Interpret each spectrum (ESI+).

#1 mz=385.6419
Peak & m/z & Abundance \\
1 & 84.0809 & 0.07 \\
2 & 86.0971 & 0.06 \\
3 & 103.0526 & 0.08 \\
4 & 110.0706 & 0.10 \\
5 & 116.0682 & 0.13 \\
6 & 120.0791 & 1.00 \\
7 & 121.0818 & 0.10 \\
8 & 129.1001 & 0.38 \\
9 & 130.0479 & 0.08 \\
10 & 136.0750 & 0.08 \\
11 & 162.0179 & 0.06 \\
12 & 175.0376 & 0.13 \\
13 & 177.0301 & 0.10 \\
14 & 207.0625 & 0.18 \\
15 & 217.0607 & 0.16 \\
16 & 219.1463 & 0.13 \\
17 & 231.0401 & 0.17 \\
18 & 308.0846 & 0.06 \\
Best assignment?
Small ions: 110.0706 C5H8N3+, 86.0971 C5H12N+, 84.0809 C5H10N+. Elutes at 168 s.

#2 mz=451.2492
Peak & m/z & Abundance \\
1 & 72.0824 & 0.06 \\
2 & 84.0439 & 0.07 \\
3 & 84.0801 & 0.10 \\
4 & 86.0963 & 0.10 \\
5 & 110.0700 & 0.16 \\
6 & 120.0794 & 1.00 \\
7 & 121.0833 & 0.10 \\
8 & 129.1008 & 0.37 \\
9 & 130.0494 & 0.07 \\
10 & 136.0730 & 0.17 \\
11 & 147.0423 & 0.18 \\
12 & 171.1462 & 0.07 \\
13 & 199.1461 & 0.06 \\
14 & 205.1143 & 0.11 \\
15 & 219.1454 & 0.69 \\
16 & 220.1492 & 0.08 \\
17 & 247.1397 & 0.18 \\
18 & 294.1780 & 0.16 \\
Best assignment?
Small ions: 130.0494 C5H8NO3+, 86.0963 C5H12N+, 84.0801 C5H10N+, 84.0439 C4H6NO+. Elutes at 170 s.

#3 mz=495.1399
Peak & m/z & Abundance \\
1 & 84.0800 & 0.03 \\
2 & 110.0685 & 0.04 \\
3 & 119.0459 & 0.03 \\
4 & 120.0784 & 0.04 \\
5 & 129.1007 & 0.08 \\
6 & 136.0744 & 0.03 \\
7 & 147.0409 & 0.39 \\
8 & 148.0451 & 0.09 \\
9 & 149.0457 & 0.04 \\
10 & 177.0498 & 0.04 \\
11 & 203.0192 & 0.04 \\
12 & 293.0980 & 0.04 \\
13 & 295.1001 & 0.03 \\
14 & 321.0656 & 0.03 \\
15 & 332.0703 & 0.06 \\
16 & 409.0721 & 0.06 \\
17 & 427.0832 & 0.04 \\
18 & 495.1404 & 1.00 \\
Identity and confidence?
Small ions: 84.0800 C5H10N+. Elutes at 176 s.

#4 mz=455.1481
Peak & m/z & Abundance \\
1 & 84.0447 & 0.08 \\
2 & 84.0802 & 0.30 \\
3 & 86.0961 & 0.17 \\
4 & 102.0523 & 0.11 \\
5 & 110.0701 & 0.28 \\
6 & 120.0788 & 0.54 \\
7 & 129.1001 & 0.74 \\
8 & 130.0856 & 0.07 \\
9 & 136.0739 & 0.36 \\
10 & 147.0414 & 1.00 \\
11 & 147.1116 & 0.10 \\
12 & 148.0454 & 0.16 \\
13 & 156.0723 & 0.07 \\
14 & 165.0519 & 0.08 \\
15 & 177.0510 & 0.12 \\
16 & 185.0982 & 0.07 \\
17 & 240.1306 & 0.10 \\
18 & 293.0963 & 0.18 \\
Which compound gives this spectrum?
Neutral losses: C6H10O5 to 293.0963. Small ions: 86.0961 C5H12N+, 84.0802 C5H10N+, 84.0447 C4H6NO+. Elutes at 177 s.

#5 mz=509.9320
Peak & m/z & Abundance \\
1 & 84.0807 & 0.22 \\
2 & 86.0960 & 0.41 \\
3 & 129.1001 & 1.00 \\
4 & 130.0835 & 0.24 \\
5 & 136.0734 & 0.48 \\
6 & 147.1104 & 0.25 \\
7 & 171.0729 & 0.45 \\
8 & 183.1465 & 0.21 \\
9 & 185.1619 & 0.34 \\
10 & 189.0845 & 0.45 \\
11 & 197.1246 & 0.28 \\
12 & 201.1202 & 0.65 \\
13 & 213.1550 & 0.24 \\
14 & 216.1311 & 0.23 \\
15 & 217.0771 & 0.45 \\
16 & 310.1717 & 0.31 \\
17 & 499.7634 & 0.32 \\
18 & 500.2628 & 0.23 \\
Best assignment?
Small ions: 86.0960 C5H12N+, 84.0807 C5H10N+. Elutes at 178 s.

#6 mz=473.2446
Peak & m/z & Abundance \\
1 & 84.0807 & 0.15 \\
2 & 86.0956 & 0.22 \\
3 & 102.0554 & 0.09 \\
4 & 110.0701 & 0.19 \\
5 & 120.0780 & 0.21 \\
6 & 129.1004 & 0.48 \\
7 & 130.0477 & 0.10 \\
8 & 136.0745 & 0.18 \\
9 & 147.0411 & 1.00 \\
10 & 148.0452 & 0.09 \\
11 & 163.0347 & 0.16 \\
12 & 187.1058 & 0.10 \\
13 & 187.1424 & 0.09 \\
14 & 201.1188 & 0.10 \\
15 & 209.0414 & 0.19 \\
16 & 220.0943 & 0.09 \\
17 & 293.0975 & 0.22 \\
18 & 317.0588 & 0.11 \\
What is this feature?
Small ions: 102.0554 C4H8NO2+, 86.0956 C5H12N+, 84.0807 C5H10N+. Elutes at 178 s.

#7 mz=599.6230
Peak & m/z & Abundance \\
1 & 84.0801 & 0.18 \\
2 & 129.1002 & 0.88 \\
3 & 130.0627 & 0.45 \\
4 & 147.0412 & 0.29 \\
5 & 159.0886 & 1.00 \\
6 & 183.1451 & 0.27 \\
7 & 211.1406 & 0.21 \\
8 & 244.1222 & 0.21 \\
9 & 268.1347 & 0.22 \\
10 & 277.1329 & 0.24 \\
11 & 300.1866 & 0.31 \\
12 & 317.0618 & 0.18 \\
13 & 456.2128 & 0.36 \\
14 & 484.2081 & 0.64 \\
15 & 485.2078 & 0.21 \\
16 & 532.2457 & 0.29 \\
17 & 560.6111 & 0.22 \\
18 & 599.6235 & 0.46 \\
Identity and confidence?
Small ions: 84.0801 C5H10N+. Elutes at 180 s.

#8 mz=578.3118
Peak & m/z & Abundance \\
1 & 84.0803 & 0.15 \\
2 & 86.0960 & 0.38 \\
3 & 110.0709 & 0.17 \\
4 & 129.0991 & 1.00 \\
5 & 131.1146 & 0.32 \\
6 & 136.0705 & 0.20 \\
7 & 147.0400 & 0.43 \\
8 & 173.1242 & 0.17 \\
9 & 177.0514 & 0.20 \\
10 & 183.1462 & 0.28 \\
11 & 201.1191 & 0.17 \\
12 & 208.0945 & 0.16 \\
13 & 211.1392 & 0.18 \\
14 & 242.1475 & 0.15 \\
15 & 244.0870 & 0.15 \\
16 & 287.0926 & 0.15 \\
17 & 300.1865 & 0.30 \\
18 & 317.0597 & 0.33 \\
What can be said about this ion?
Small ions: 110.0709 C5H8N3+, 86.0960 C5H12N+, 84.0803 C5H10N+. Elutes at 181 s.

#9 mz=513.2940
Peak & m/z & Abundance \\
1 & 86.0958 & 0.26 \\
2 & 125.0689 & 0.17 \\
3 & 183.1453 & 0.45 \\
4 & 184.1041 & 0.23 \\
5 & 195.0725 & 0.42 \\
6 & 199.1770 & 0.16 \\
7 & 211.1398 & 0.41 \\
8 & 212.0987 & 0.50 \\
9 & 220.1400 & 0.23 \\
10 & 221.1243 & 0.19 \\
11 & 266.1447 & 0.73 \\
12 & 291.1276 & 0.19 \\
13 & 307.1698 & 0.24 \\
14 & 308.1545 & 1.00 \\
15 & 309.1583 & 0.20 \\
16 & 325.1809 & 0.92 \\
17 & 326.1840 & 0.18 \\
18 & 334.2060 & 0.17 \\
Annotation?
Small ions: 86.0958 C5H12N+. Elutes at 182 s.

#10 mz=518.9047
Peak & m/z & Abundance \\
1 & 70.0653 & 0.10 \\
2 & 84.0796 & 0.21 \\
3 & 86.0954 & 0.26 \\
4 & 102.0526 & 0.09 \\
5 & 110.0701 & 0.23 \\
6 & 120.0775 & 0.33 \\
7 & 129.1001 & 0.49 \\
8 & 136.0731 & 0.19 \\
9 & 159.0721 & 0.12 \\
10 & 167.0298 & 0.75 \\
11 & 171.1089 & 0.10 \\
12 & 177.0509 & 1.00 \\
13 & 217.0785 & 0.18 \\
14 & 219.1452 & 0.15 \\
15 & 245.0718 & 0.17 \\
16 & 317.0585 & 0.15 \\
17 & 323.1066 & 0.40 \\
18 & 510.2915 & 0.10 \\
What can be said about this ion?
Small ions: 86.0954 C5H12N+, 70.0653 C4H8N+. Elutes at 183 s.

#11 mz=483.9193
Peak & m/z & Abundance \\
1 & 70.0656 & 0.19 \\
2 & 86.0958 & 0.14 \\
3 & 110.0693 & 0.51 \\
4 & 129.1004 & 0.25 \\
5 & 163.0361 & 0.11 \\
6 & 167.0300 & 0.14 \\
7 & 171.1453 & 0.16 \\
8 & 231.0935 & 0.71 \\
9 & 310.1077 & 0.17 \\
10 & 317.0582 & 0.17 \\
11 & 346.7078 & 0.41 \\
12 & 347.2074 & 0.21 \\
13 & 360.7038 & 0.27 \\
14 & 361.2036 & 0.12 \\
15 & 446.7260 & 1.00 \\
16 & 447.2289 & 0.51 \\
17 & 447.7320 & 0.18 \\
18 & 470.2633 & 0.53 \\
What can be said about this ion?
Small ions: 86.0958 C5H12N+, 70.0656 C4H8N+. Elutes at 184 s.

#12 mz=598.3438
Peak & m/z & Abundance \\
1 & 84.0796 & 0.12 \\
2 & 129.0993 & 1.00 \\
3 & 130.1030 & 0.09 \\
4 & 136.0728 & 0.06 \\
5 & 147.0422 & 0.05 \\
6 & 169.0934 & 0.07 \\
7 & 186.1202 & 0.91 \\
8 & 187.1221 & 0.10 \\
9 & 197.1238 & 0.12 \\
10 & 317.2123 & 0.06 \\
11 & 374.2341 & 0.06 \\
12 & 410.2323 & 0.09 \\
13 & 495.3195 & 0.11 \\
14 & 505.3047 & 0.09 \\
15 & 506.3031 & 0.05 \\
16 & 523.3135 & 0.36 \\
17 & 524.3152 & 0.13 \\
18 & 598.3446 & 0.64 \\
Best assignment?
Neutral losses: C2H5NO2 to 523.3135. Elutes at 186 s.

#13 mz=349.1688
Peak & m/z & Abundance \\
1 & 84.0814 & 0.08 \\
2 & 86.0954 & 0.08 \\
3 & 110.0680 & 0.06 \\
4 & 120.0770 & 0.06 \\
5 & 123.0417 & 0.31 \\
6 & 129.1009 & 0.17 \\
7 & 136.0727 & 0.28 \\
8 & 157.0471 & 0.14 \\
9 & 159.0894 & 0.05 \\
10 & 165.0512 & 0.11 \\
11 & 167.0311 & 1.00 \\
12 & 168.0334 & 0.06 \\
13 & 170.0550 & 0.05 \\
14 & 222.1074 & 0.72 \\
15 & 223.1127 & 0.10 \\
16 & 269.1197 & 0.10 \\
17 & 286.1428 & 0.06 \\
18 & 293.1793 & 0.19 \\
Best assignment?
Small ions: 170.0550 C6H8N3O3+, 86.0954 C5H12N+, 84.0814 C5H10N+. Elutes at 186 s.

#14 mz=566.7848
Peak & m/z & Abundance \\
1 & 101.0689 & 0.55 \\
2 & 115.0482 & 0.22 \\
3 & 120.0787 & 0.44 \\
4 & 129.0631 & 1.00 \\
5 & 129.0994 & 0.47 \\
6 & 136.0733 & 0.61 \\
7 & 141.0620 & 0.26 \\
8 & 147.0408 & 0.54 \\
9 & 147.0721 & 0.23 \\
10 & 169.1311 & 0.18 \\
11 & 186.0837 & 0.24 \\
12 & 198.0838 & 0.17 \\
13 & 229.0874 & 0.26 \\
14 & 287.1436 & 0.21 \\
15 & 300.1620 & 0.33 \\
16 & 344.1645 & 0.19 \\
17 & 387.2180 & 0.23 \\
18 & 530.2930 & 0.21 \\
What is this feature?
Unassigned. Elutes at 189 s.

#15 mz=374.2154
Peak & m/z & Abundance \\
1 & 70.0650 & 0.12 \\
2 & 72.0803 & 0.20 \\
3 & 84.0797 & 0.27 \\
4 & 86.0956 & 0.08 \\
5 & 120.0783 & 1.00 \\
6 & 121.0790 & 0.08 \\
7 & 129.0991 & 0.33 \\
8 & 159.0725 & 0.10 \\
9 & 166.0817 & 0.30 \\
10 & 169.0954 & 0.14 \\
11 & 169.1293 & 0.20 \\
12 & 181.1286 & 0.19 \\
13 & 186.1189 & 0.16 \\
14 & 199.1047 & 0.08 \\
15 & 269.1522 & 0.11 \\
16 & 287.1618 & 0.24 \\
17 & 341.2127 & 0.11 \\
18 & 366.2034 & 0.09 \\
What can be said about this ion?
Small ions: 86.0956 C5H12N+, 84.0797 C5H10N+, 72.0803 C4H10N+, 70.0650 C4H8N+. Elutes at 191 s.

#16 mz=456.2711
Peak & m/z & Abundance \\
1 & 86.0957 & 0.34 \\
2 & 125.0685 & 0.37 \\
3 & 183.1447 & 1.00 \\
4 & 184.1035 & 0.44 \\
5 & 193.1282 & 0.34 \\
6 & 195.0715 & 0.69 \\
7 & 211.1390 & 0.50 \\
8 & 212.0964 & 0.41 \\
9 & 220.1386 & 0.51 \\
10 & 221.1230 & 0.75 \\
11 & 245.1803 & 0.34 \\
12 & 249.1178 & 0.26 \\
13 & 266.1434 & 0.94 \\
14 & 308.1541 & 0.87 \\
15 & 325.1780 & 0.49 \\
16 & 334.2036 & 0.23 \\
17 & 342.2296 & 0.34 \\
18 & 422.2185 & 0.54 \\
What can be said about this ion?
Small ions: 86.0957 C5H12N+. Elutes at 191 s.

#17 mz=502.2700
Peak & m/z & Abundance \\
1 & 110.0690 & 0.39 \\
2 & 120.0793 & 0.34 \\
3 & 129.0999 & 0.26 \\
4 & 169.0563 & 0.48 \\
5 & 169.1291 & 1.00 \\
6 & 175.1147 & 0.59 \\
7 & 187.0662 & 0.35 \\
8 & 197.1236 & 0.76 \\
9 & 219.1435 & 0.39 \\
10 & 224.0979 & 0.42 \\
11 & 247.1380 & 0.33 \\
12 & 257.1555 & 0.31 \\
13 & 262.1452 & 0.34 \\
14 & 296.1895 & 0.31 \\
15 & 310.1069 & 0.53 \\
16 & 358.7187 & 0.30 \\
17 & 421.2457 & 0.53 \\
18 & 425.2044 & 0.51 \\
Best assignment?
Unassigned. Elutes at 192 s.

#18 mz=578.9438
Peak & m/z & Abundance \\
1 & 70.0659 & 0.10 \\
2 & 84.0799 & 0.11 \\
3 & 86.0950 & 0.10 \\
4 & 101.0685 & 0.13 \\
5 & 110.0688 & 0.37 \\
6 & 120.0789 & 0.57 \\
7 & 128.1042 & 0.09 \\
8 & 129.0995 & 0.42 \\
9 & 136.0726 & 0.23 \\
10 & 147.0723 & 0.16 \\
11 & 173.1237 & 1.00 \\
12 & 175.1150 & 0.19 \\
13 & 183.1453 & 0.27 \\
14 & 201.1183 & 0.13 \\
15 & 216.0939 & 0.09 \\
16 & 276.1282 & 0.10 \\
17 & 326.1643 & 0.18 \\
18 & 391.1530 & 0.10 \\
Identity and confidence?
Small ions: 84.0799 C5H10N+, 70.0659 C4H8N+. Elutes at 195 s.

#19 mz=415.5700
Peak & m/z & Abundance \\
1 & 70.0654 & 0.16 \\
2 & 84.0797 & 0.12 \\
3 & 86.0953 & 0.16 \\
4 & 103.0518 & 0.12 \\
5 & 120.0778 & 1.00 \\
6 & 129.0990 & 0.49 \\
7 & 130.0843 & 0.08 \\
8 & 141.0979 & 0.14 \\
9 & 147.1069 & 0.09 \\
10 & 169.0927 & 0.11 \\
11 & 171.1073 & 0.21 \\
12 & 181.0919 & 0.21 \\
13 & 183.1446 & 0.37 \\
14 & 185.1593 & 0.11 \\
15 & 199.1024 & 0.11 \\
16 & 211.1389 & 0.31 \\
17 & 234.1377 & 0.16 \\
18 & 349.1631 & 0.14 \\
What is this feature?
Small ions: 86.0953 C5H12N+, 84.0797 C5H10N+, 70.0654 C4H8N+. Elutes at 197 s.

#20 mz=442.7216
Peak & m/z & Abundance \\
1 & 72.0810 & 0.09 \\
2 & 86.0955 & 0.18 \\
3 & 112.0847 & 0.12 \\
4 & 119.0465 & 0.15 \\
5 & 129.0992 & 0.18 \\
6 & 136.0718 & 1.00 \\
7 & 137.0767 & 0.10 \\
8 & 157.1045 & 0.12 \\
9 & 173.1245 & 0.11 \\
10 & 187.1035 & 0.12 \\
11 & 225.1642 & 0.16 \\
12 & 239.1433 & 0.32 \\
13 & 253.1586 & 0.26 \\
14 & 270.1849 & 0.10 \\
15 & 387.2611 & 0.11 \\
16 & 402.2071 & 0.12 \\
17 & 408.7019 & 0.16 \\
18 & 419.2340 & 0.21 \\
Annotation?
Small ions: 86.0955 C5H12N+, 72.0810 C4H10N+. Elutes at 199 s.

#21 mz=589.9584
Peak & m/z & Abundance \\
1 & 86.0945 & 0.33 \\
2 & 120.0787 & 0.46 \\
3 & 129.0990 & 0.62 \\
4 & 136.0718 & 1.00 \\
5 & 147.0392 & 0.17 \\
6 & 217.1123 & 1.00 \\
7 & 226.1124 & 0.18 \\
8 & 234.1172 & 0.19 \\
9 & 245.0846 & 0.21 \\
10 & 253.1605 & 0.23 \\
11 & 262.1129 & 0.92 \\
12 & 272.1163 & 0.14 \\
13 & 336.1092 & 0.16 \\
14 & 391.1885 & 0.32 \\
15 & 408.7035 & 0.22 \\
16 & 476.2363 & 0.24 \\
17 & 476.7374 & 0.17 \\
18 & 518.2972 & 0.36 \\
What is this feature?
Unknown. Elutes at 200 s.

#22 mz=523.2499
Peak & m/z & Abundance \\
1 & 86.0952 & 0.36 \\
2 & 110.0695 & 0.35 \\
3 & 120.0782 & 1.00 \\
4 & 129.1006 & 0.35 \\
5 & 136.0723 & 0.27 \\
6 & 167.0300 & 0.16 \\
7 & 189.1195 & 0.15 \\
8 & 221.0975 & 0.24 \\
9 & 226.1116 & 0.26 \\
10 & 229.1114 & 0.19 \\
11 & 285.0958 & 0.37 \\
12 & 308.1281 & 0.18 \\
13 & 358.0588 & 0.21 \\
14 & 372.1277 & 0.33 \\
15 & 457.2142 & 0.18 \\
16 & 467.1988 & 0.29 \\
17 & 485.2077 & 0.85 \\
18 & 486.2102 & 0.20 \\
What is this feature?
No annotation. Elutes at 207 s.

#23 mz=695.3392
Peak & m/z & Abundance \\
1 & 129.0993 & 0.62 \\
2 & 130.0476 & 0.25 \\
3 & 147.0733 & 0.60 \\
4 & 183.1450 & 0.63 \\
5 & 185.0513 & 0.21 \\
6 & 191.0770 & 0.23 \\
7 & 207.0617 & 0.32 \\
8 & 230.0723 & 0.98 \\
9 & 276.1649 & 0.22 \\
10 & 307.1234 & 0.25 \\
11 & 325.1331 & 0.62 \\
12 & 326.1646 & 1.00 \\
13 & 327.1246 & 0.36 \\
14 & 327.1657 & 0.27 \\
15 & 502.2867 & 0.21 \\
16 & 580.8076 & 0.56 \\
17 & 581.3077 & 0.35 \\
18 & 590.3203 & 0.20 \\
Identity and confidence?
Not annotated. Elutes at 208 s.

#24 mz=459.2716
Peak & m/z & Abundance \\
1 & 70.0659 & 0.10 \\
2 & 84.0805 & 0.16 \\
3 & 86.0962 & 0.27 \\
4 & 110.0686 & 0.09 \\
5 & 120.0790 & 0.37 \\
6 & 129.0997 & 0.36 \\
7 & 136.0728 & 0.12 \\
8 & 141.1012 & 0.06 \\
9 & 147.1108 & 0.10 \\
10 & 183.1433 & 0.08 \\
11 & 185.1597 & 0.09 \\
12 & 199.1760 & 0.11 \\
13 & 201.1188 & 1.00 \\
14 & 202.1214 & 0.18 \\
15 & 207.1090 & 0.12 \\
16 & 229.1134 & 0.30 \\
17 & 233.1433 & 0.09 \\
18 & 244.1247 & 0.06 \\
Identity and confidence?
Small ions: 86.0962 C5H12N+, 84.0805 C5H10N+, 70.0659 C4H8N+. Elutes at 209 s.

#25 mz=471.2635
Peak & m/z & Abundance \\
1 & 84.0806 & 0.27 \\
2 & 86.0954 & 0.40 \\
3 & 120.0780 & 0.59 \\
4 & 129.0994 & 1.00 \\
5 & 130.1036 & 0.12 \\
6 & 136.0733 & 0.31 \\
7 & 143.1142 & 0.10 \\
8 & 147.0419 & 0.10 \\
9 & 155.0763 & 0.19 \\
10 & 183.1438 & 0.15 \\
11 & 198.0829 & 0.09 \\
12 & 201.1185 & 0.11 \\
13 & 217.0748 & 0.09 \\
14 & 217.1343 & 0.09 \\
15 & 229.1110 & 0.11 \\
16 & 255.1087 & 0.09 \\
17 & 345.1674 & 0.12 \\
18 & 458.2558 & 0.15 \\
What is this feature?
Small ions: 86.0954 C5H12N+, 84.0806 C5H10N+. Elutes at 213 s.

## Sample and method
Organism or sample type: Solanum tuberosum
Mass spectrometer: maXis
Preparation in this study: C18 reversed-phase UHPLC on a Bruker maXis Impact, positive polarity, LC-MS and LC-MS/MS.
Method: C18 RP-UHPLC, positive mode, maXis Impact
Data set: Food potato 2018
